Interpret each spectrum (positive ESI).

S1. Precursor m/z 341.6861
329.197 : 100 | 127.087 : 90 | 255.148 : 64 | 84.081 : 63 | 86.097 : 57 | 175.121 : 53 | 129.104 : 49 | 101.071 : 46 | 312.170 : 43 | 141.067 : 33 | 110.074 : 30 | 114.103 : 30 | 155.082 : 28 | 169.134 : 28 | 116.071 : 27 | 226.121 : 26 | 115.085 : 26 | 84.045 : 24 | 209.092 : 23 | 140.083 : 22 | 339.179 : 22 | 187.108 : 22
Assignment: Fragments with one fitting formula: 127.087 C6H11N2O+, 116.071 C5H10NO2+, 101.071 C4H9N2O+, 86.097 C5H12N+, 84.081 C5H10N+. Possible markers: 86.097 (leucine or isoleucine immonium), 84.081 (lysine or pipecolate immonium). RT = 60 s

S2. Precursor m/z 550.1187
112.050 : 100 <C4H6N3O+> | 97.029 : 20 <C5H5O2+> | 95.023 : 10 | 113.054 : 8 | 155.079 : 5 | 435.133 : 4
Assignment: Ion formula probably C18H25N5O13P+. RT = 60 s.
Possible structures for C18H24N5O13P [M+H]+ (probability): 0.22 Nc1ccn(C2OC(CO)C(OP(=O)(O)OCC3OC(n4ccc(=O)[nH]c4=O)C(O)C3O)C2O)c(=O)n1; 0.19 Nc1ccn(C2OC(COP(=O)(O)OC3C(CO)OC(n4ccc(=O)[nH]c4=O)C3O)C(O)C2O)c(=O)n1; 0.08 Nc1ccn(C2OC(COP(=O)(O)OC3C(O)C(CO)OC3n3ccc(=O)[nH]c3=O)C(O)C2O)c(=O)n1; 0.04 Nc1ccn(C2OC(CO)C(OP(=O)(O)C(O)C3OC(n4ccc(=O)[nH]c4=O)C(O)C3O)C2O)c(=O)n1; 0.04 Nc1ccn(C2OC(CO)C(C(OP(=O)(O)O)C3OC(n4ccc(=O)[nH]c4=O)C(O)C3O)C2O)c(=O)n1; 0.43 not listed

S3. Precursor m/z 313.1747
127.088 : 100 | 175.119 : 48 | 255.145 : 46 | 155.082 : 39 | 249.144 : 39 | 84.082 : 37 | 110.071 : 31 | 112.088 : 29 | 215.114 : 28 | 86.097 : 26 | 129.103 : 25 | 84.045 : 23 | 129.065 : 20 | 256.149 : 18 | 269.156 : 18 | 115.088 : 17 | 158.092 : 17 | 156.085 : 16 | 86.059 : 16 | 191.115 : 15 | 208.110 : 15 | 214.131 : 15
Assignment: Fragments with one fitting formula: 129.103 C6H13N2O+, 86.097 C5H12N+, 86.059 C4H8NO+, 84.082 C5H10N+, 84.045 C4H6NO+. Possible markers: 86.097 (leucine or isoleucine immonium), 84.082 (lysine or pipecolate immonium), 84.045 (glutamate or glutamine fragment). RT = 61 s

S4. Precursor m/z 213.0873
125.071 : 100 <C6H9N2O+ loss of C3H4O3> | 116.071 : 18 <C5H10NO2+ loss of C4H3NO2> | 126.074 : 10 | 127.087 : 6 <C6H11N2O+ loss of C3H2O3> | 153.066 : 4 <C7H9N2O2+ loss of C2H4O2>
Assignment: [M+H]+ of C9H12N2O4; a weak lead is O=C(O)CC1NC(=O)C2CCCN2C1=O or something close to it. Likely class: Carboxylic acids and derivatives. RT = 61 s.
Possible structures for C9H12N2O4 [M+H]+ (probability): 0.50 O=C(O)CC1NC(=O)C2CCCN2C1=O; 0.50 not listed

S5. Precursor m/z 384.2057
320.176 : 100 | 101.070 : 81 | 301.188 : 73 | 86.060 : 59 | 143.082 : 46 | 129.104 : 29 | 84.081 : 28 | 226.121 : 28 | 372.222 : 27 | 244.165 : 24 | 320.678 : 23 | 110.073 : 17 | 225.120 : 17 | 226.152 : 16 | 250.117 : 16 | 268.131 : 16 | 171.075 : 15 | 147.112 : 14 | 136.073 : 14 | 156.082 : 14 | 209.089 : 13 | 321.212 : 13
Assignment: Fragments with one fitting formula: 86.060 C4H8NO+, 84.081 C5H10N+. Possible markers: 84.081 (lysine or pipecolate immonium). RT = 62 s

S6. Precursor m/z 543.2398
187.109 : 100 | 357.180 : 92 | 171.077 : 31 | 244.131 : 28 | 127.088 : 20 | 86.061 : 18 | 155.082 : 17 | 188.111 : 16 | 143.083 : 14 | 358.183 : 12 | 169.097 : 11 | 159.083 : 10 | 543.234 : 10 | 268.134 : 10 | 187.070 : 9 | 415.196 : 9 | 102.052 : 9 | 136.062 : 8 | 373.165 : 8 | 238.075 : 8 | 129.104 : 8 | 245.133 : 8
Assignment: Ion C22H35N6O10+, likely [M+H]+ of C22H34N6O10; structure open. RT = 62 s

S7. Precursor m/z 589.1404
112.051 : 100 <C4H6N3O+> | 97.029 : 72 <C5H5O2+> | 152.060 : 30 | 98.036 : 11 | 226.082 : 10 | 267.135 : 9 | 269.101 : 8 | 270.068 : 7 | 323.088 : 7 | 328.196 : 6 | 492.718 : 6 | 155.083 : 6 <C5H16O3P+> | 226.990 : 6 | 244.971 : 6 | 84.080 : 6 <C5H10N+> | 246.147 : 6 | 301.148 : 6 | 358.088 : 6 | 357.233 : 6 | 562.252 : 5 | 252.096 : 5 | 300.107 : 5
Assignment: Ion C19H26N8O12P+, likely [M+H]+ of C19H25N8O12P; structure open. Likely class: Pyrimidine nucleotides. RT = 63 s.
Possible structures for C19H25N8O12P [M+H]+ (probability): 0.32 Nc1ccn(C2OC(COP(=O)(O)OC3C(CO)OC(n4cnc5c(=O)[nH]c(N)nc54)C3O)C(O)C2O)c(=O)n1; 0.18 Nc1ccn(C2OC(COP(=O)(O)OC3C(O)C(CO)OC3n3cnc4c(=O)[nH]c(N)nc43)C(O)C2O)c(=O)n1; 0.14 Nc1ccn(C2OC(CO)C(OP(=O)(O)OCC3OC(n4cnc5c(=O)[nH]c(N)nc54)C(O)C3O)C2O)c(=O)n1; 0.04 N=c1ccn(C2OC(CO)C(O)C2OP(=O)(O)OCC2OC(n3cnc4c(O)nc(=N)[nH]c43)C(O)C2O)c(O)n1; 0.03 Nc1ccn(C2OC(COP(=O)(O)OCC3OC(n4cnc5c(=O)[nH]c(N)nc54)C(O)C3O)C(O)C2O)c(=O)n1; 0.29 not listed

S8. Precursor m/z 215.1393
116.070 : 100 <C5H10NO2+ loss of C5H9NO> | 127.086 : 52 <C6H11N2O+ loss of C4H8O2> | 125.074 : 36 | 84.081 : 31 <C5H10N+> | 85.040 : 18 <C3H5N2O+> | 98.060 : 18 <C5H8NO+> | 197.096 : 17 | 120.084 : 17 | 99.097 : 16 | 94.067 : 14 | 112.090 : 13 | 110.071 : 13 | 182.089 : 13 | 179.025 : 12 | 195.080 : 12 | 188.142 : 11 | 167.033 : 11 | 189.040 : 10 | 213.079 : 10 | 168.011 : 10 | 154.125 : 10 | 91.055 : 10 <C7H7+>
Assignment: Ion C10H19N2O3+, likely [M+H]+ of C10H18N2O3; structure open. RT = 64 s

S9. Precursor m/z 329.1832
127.087 : 100 <C6H11N2O+> | 155.082 : 69 <C7H11N2O2+> | 86.098 : 23 | 84.081 : 23 <C5H10N+> | 110.071 : 14 <C5H8N3+> | 88.039 : 10 <C3H6NO2+> | 197.104 : 9 | 100.075 : 8 | 175.120 : 8 | 197.127 : 8 | 158.115 : 8 | 113.072 : 7 | 185.096 : 7 | 156.075 : 7 | 129.102 : 7 <C6H13N2O+> | 195.084 : 7 | 126.093 : 7 | 276.186 : 6 | 154.099 : 6 | 136.074 : 6 | 242.047 : 6 | 140.074 : 6
Assignment: Ion C14H25N4O5+, likely [M+H]+ of C14H24N4O5; structure open. This scan alone may not settle the call. RT = 64 s.
Possible structures for C14H24N4O5 [M+H]+ (probability): 0.14 CC(C)C(NC(=O)C1CCCN1C(=O)CN)C(=O)NCC(=O)O (in silico); 0.86 not listed

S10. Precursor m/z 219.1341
86.097 : 100 <C5H12N+> | 84.082 : 12 | 154.121 : 10 | 103.054 : 10 <C8H7+> | 173.129 : 9 <C8H17N2O2+ loss of CH2O2> | 132.102 : 8 <C6H14NO2+ loss of C3H5NO2> | 95.061 : 8 <C5H7N2+> | 184.007 : 8 | 110.072 : 7 | 82.068 : 6 | 124.081 : 6 | 97.075 : 6 <C5H9N2+> | 91.058 : 5 | 176.065 : 5 | 160.053 : 5 | 87.059 : 5 | 145.074 : 5 | 116.083 : 4 | 96.080 : 4 <C6H10N+> | 116.069 : 4
Assignment: [M+H]+ of C9H18N2O4; a weak lead is Serylleucine, CC(C)CC(NC(=O)C(N)CO)C(=O)O or something close to it. Likely class: Carboxylic acids and derivatives. RT = 64 s

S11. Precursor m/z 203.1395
86.096 : 100 <C5H12N+> | 132.101 : 23 <C6H14NO2+ loss of C3H5NO> | 120.079 : 20 | 130.049 : 16 <C5H8NO3+ loss of C4H11N> | 158.121 : 15 | 141.068 : 15 | 87.099 : 15 | 129.105 : 15 | 98.095 : 13 | 126.052 : 10 | 84.084 : 9 | 113.114 : 9 | 84.043 : 8 | 150.009 : 8 | 140.067 : 8 | 158.086 : 8 | 136.073 : 8 | 154.126 : 8 | 110.072 : 7 | 120.837 : 7 | 133.049 : 7 | 109.947 : 7
Assignment: Ion C9H19N2O3+, likely [M+H]+ of C9H18N2O3; structure open. Likely class: Carboxylic acids and derivatives. RT = 67 s.
Possible structures for C9H18N2O3 [M+H]+ (probability): 0.07 2-(3-aminopropanoylamino)-3-methylpentanoic acid, CCC(C)C(NC(=O)CCN)C(=O)O; 0.05 Ala-Ile, CCC(C)C(NC(=O)C(C)N)C(=O)O; 0.04 Ala-Leu, CC(C)CC(NC(=O)C(C)N)C(=O)O; 0.84 not listed

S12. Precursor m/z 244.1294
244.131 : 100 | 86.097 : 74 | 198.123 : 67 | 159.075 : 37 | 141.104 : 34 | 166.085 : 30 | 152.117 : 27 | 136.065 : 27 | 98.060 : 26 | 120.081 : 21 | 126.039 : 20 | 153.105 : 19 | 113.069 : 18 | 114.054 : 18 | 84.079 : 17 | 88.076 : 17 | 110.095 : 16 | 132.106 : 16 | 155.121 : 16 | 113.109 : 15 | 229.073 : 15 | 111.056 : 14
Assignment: Precursor loses CH2O2 to 198.123. Fragments with one fitting formula: 120.081 C8H10N+, 111.056 C5H7N2O+, 98.060 C5H8NO+, 88.076 C4H10NO+, 86.097 C5H12N+. Possible markers: 120.081 (phenylalanine immonium), 86.097 (leucine or isoleucine immonium). RT = 68 s

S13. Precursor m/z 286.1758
116.070 : 100 <C5H10NO2+> | 183.150 : 47 <C10H19N2O+> | 84.080 : 45 <C5H10N+> | 86.096 : 36 <C5H12N+> | 187.103 : 27 | 152.057 : 26 | 86.060 : 17 <C4H8NO+> | 128.070 : 17 <C6H10NO2+> | 115.085 : 17 | 125.074 : 16 | 102.054 : 15 <C4H8NO2+> | 143.118 : 15 <C7H15N2O+> | 181.098 : 14 <C9H13N2O2+> | 121.066 : 14 <C8H9O+> | 284.174 : 14 | 180.109 : 13 | 188.065 : 13 | 84.045 : 11 <C4H6NO+> | 139.087 : 11 <C7H11N2O+> | 98.060 : 10 <C5H8NO+> | 175.123 : 10 <C11H15N2+> | 275.112 : 10
Assignment: Ion C13H24N3O4+, likely [M+H]+ of C13H23N3O4; structure open. This scan alone may not settle the call. RT = 70 s.
Possible structures for C13H23N3O4 [M+H]+ (probability): 0.18 CC(C)CC(N)C(=O)NCC(=O)N1CCCC1C(=O)O; 0.09 Val-Ala-Pro, CC(NC(=O)C(N)C(C)C)C(=O)N1CCCC1C(=O)O; 0.07 Gly-Leu-Pro, CC(C)CC(NC(=O)CN)C(=O)N1CCCC1C(=O)O; 0.05 Ile-Gly-Pro, CCC(C)C(N)C(=O)NCC(=O)N1CCCC1C(=O)O; 0.05 Gly-Ile-Pro, CCC(C)C(NC(=O)CN)C(=O)N1CCCC1C(=O)O; 0.56 not listed

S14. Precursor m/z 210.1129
121.065 : 100 <C8H9O+ loss of C3H7NO2> | 103.055 : 24 <C8H7+> | 91.054 : 15 <C7H7+> | 84.081 : 13 <C5H10N+> | 93.071 : 13 | 98.061 : 12 <C5H8NO+> | 86.062 : 11 | 114.054 : 8 <C5H8NO2+ loss of C6H8O> | 122.070 : 5 | 77.039 : 4 <C6H5+>
Assignment: Ion C11H16NO3+, likely [M+H]+ of C11H15NO3; structure open. RT = 72 s

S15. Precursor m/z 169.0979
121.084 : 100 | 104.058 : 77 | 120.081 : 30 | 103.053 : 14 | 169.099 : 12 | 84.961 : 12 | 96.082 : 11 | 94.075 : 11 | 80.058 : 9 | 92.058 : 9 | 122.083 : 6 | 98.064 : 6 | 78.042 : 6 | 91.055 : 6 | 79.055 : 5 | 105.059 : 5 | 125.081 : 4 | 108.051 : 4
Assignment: Ion formula probably C8H13N2O2+. RT = 73 s

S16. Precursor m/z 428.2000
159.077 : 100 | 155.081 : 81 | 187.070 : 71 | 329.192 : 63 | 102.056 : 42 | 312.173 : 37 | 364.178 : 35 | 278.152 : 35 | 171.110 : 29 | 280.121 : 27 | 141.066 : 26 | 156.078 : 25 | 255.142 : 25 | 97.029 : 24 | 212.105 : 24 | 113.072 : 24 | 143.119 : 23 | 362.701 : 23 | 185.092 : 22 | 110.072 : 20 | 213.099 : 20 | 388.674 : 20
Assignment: Fragments with one fitting formula: 141.066 C6H9N2O2+, 102.056 C4H8NO2+, 97.029 C5H5O2+. RT = 74 s

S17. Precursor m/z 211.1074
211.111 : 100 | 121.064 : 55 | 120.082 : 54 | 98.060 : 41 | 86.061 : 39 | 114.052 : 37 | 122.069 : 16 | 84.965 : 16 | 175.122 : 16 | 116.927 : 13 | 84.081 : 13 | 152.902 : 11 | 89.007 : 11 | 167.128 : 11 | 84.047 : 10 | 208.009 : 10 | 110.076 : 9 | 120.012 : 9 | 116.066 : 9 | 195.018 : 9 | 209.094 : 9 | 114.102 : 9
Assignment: Fragments with one fitting formula: 86.061 C4H8NO+, 84.081 C5H10N+. Possible markers: 84.081 (lysine or pipecolate immonium). RT = 74 s

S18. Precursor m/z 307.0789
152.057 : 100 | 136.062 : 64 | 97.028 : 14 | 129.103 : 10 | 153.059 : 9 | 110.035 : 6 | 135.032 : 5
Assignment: Ranked ion formulas (unconfirmed): C11H11N6O5+ 0.24. Fragments with one fitting formula: 110.035 C4H4N3O+. RT = 75 s

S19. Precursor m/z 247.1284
86.097 : 100 <C5H12N+> | 110.023 : 31 <C5H4NO2+> | 84.082 : 27 <C5H10N+> | 132.103 : 27 | 141.102 : 24 <C7H13N2O+> | 166.088 : 22 | 124.038 : 20 | 120.081 : 19 <C8H10N+> | 113.108 : 17 <C6H13N2+> | 84.045 : 15 <C4H6NO+> | 110.070 : 15 | 129.103 : 14 <C6H13N2O+> | 212.093 : 14 | 181.105 : 14 | 85.040 : 12 <C3H5N2O+> | 83.061 : 11 | 130.052 : 11 <C8H6N2+•> | 136.931 : 11 | 98.026 : 10 | 104.054 : 10 | 154.072 : 10 | 156.103 : 10 <C8H14NO2+ loss of C2H5NO3>
Assignment: Ion C10H19N2O5+, likely [M+H]+ of C10H18N2O5; structure open. Likely class: Carboxylic acids and derivatives. RT = 77 s.
Possible structures for C10H18N2O5 [M+H]+ (probability): 0.15 aspartylleucine, CC(C)CC(NC(=O)C(N)CC(=O)O)C(=O)O; 0.05 Asp-Ile, CCC(C)C(NC(=O)C(N)CC(=O)O)C(=O)O; 0.04 Leu-Asp, CC(C)CC(N)C(=O)NC(CC(=O)O)C(=O)O; 0.76 not listed

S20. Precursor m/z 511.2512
187.108 : 100 <C8H15N2O3+> | 155.081 : 64 <C7H11N2O2+> | 127.086 : 58 <C6H11N2O+> | 511.254 : 31 <C22H35N6O8+ (precursor)> | 244.130 : 27 <C10H18N3O4+> | 143.082 : 23 <C6H11N2O2+> | 129.099 : 23 | 357.183 : 23 | 152.055 : 22 <C4H10NO5+> | 181.096 : 22 <C9H13N2O2+> | 221.127 : 22 | 84.081 : 22 <C5H10N+> | 112.052 : 22 | 268.130 : 21 | 171.075 : 21 <C5H9N5O2+•> | 211.101 : 21 | 325.148 : 20 | 136.079 : 19 | 86.099 : 18 | 358.174 : 18 | 293.999 : 18 | 110.071 : 17 <C5H8N3+>
Assignment: Ion formula probably C22H35N6O8+. This scan alone may not settle the call. RT = 77 s.
Possible structures for C22H34N6O8 [M+H]+ (probability): 0.10 CC(NC(=O)C1CCCN1C(=O)CNC(=O)C1CC(O)CN1C(=O)C1CCCN1C(=O)CN)C(=O)O; 0.90 not listed

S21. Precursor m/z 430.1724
280.118 : 100 <C14H18NO5+> | 234.112 : 78 <C13H16NO3+> | 110.073 : 39 | 120.083 : 36 | 262.110 : 36 | 86.096 : 31 <C5H12N+> | 178.088 : 29 | 129.103 : 27 | 132.081 : 25 <C9H10N+> | 189.087 : 24 | 281.119 : 23 | 147.076 : 22 | 156.078 : 20 | 87.031 : 18 | 181.056 : 17 | 143.116 : 15 | 141.067 : 15 | 203.142 : 15 <C14H19O+> | 235.121 : 14 <C13H17NO3+•> | 132.104 : 13 | 169.113 : 13 | 111.071 : 12
Assignment: Ion C19H28NO10+, likely [M+H]+ of C19H27NO10; structure open. This scan alone may not settle the call. RT = 79 s

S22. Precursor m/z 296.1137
120.081 : 100 <C8H10N+> | 136.062 : 97 | 234.111 : 82 <C13H16NO3+ loss of CH2O3> | 250.107 : 46 <C13H16NO4+ loss of CH2O2> | 132.082 : 41 | 168.080 : 29 <C12H10N+> | 103.054 : 27 <C8H7+> | 144.081 : 26 <C10H10N+> | 232.096 : 22 <C13H14NO3+ loss of CH2O2 + H2O> | 204.104 : 20 | 105.071 : 19 | 131.057 : 19 | 176.108 : 19 <C11H14NO+> | 87.033 : 17 | 129.101 : 17 | 84.083 : 15 | 119.073 : 15 <C8H9N+•> | 162.092 : 14 | 262.110 : 13 | 130.065 : 13 <C9H8N+> | 280.125 : 13 | 216.101 : 13 <C13H14NO2+ loss of CH4O4>
Assignment: Ion C14H18NO6+, likely [M+H]+ of C14H17NO6; structure open. This scan alone may not settle the call. RT = 79 s.
Possible structures (probability): 0.30 2-[[(1R)-1-carboxy-2-phenylethyl]amino]pentanedioic acid, O=C(O)CCC(NC(Cc1ccccc1)C(=O)O)C(=O)O as [M+H]+; 0.09 O=C(O)C(Cc1ccccc1)NCC(O)C(O)C(O)C(=O)O as [M+H-H2O]+ (in silico); 0.61 not listed

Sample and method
Source: Prevotella timonensis
Instrument: maXis
Preparation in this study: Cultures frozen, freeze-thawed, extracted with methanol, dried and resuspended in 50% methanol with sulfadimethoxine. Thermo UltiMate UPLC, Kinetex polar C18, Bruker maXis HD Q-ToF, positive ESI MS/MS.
Material: bacterial culture
Strain: Prevotella timonensis CRIS 5C_B1
Medium: fecal culture medium with bile salts
Extract: methanol
Time: 72 h anaerobic incubation
Method: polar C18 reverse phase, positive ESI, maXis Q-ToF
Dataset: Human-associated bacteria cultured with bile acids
